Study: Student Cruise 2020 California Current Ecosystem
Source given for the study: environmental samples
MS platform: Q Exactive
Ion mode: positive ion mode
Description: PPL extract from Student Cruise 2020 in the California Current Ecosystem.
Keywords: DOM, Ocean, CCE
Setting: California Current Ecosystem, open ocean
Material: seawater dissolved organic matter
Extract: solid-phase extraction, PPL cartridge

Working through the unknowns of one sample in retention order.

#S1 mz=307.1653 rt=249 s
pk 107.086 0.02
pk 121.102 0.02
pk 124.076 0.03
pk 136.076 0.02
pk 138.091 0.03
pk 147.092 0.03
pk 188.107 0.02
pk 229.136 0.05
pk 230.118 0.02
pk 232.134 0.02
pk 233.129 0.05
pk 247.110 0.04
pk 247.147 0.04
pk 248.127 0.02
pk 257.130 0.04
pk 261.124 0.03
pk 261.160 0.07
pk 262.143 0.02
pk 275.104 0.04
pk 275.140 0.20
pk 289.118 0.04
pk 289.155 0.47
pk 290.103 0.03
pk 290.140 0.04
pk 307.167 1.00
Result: The ion is C16H23N2O4+.

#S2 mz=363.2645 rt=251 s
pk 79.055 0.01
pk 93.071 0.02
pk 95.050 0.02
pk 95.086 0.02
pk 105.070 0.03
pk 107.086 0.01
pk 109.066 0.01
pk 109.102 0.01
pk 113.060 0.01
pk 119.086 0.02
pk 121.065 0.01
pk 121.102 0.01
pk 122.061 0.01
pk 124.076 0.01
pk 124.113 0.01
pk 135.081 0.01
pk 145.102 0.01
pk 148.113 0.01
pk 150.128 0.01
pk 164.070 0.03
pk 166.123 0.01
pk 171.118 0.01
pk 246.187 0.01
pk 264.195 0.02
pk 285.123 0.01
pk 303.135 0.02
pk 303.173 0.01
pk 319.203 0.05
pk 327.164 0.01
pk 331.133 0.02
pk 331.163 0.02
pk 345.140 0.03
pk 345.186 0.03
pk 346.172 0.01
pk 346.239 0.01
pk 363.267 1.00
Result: Tentative composition C21H35N2O3+.

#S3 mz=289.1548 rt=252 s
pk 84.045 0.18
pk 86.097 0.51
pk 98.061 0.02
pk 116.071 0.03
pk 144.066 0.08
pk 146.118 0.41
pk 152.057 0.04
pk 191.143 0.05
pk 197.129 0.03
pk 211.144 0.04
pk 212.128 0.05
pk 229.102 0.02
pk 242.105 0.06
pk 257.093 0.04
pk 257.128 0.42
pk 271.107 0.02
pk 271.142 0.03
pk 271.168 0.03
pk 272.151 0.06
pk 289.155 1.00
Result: Likely formula C16H20N2O3 ([M+H]+, ion C16H21N2O3+).

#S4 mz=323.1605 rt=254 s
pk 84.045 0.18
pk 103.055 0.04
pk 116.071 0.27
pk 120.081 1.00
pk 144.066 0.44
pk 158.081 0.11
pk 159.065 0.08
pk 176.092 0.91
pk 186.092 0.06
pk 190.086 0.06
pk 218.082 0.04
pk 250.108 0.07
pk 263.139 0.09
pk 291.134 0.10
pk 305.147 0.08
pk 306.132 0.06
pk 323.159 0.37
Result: [M+H]+ of C16H22N2O5; probably COC(=O)CCC(NC(=O)C(N)Cc1ccccc1)C(=O)OC or a near isomer. Likely class: Carboxylic acids and derivatives.
Structure candidates for C16H22N2O5 [M+H]+, most likely first: COC(=O)CCC(NC(=O)C(N)Cc1ccccc1)C(=O)OC (0.71); something else (0.29)

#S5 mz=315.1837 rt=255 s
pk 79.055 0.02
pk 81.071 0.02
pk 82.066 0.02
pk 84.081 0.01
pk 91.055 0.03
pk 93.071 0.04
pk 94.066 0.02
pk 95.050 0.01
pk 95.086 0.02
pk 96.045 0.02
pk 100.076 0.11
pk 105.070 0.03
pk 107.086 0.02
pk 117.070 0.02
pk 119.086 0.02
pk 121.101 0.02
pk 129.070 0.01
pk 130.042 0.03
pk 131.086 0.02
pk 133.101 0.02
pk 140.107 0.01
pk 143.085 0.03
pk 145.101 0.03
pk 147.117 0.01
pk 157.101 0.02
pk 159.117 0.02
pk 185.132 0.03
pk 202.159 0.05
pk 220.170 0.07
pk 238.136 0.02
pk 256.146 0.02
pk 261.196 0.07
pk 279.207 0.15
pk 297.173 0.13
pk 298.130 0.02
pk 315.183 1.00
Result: Neutral losses: HCl to 279.207. By mass alone: 100.076 C5H10NO+, 93.071 C7H9+, 91.055 C7H7+. Commonly read as 91.055 (benzyl or tropylium), though other structures fit.

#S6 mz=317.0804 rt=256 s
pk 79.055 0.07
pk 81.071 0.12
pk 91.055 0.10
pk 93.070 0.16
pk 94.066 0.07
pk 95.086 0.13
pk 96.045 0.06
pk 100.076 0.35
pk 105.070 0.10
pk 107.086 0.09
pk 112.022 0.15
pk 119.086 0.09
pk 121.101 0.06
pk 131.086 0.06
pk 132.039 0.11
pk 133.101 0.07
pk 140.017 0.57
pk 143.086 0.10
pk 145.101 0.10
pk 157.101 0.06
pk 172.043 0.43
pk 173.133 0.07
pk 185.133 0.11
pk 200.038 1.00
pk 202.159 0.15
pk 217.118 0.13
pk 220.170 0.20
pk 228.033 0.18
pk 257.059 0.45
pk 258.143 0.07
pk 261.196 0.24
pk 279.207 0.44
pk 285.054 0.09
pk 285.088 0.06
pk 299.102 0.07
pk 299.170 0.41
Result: Likely formula C12H16N2O6S ([M+H]+, ion C12H17N2O6S+). This scan alone may not settle the call.

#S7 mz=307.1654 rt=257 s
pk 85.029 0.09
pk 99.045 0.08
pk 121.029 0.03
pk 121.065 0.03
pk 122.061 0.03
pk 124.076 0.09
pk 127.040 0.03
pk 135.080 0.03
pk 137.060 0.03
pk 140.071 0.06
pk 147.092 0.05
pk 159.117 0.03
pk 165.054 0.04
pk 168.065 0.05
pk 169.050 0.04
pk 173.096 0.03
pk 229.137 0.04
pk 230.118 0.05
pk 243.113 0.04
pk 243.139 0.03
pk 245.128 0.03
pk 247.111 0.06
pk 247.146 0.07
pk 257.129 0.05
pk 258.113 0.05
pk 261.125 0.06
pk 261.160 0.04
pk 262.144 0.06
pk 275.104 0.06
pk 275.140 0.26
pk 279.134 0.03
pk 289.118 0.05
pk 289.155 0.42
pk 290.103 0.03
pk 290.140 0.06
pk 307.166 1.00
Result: The ion is C16H23N2O4+.

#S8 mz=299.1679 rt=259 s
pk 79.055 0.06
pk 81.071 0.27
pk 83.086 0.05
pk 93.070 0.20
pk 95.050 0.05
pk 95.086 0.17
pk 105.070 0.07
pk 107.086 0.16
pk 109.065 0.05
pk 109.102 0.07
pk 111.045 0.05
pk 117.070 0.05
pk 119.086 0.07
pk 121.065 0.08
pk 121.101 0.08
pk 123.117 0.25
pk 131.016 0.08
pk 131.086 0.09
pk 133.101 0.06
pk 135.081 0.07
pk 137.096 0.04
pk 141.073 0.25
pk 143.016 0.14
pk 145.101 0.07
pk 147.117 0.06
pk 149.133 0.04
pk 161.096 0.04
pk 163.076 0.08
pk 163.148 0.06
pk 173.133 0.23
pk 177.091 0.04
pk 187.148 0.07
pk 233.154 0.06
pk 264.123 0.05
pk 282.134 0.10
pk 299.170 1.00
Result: Tentative composition C16H27O3S+. This scan alone may not settle the call.

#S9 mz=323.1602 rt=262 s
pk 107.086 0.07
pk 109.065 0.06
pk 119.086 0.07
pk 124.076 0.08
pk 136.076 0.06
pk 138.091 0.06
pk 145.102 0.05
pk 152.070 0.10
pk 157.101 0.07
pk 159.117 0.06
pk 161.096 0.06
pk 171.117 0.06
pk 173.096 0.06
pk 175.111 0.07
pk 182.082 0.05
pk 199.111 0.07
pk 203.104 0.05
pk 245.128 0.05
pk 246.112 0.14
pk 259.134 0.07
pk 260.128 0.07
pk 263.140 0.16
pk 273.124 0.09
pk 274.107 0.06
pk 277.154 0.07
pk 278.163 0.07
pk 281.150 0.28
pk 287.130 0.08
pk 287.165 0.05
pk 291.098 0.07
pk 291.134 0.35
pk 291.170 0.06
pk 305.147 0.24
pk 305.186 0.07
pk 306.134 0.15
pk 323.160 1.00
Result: Likely formula C16H22N2O5 ([M+H]+, ion C16H23N2O5+). This scan alone may not settle the call.
Structure candidates for C16H22N2O5 [M+H]+, most likely first: COC(=O)C(N)CCC(=O)NC(Cc1ccccc1)C(=O)OC (in silico) (0.17); something else (0.83)

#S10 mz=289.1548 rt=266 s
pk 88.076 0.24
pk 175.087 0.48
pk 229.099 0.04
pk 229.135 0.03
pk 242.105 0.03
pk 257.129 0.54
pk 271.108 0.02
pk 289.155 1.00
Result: [M+H]+ of C16H20N2O3; best candidate, uncertain: COC(=O)c1ccc(C)cc1C1=NC(C)(C(C)C)C(=O)N1.
Structure candidates for C16H20N2O3 [M+H]+, most likely first: COC(=O)c1ccc(C)cc1C1=NC(C)(C(C)C)C(=O)N1 (0.53); Rollipyrrole, C=CC1=C(C)C(=O)NC1(C=C1NC(=O)C(CC)=C1C)OC (0.07); Imazamethabenz methyl (meta), COC(=O)c1cc(C)ccc1C1=NC(C)(C(C)C)C(=O)N1 (0.06); COc1ncnc2c1CCC1C(C)C(=O)C(=CO)CC21C (0.04); something else (0.30)

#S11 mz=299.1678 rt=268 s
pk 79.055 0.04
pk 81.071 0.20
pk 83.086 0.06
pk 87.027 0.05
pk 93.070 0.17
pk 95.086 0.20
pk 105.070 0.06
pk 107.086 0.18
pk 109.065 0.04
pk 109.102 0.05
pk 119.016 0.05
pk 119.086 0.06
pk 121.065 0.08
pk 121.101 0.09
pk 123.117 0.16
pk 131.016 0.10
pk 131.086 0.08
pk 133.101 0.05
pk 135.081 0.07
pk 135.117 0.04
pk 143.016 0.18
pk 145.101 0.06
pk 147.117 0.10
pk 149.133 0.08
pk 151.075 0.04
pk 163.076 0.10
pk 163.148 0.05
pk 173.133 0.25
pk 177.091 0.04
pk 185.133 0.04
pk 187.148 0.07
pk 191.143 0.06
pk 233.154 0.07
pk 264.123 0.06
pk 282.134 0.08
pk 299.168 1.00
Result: Tentative composition C16H27O3S+.

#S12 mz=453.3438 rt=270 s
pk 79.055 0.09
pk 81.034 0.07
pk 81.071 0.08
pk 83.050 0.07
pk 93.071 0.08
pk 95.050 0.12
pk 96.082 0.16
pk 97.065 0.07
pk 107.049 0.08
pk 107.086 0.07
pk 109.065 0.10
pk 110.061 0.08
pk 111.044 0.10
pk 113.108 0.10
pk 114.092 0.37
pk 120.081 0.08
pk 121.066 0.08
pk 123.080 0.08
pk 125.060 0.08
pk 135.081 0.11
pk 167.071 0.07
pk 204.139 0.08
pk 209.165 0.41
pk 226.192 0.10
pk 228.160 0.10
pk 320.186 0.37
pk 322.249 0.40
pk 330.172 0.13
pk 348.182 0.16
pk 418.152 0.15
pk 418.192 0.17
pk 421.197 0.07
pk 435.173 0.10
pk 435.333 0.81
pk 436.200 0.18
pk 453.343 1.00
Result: The ion is C24H45N4O4+. This scan alone may not settle the call.

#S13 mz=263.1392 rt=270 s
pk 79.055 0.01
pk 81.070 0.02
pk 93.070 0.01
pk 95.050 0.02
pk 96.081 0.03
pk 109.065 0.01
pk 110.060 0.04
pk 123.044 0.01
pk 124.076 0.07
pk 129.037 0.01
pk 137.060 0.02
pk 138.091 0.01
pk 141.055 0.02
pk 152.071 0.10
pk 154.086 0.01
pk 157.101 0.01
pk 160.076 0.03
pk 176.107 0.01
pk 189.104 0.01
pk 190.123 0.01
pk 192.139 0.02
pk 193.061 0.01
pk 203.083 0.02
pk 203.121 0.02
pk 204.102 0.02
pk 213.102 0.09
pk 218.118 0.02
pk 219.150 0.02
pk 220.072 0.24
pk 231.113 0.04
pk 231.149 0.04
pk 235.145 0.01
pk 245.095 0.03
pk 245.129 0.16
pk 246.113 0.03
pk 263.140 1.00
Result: Tentative composition C14H19N2O3+.

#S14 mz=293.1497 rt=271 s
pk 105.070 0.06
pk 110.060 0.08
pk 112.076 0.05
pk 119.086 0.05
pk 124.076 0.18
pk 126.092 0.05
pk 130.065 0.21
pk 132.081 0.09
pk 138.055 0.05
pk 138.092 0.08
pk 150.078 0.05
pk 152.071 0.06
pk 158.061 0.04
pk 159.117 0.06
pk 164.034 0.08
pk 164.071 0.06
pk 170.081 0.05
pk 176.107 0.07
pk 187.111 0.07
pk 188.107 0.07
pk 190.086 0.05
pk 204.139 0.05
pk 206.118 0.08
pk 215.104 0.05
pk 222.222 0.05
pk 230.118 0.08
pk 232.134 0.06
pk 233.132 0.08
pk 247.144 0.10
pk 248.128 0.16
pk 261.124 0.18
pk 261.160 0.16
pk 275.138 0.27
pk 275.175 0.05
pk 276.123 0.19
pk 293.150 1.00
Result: Likely formula C15H20N2O4 ([M+H]+, ion C15H21N2O4+).
Structure candidates, most likely first: Bripiodionen, CC(C)C1OC(=C2C(=O)C(CC(N)=O)N=C2O)C=CC1C as [M+H]+ (0.13); Ribaline, Cn1c2c(c(=O)c3cc(O)ccc31)CC(C(C)(C)O)O2 as [M+NH4]+ (0.05); Epiderstatin, CC1CC(C)C(O)=NC1=CC(=O)CC1CC(=O)N=C(O)C1 as [M+H]+ (0.03); something else (0.79)

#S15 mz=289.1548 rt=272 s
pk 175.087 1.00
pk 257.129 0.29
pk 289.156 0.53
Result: Likely formula C16H20N2O3 ([M+H]+, ion C16H21N2O3+). This scan alone may not settle the call.
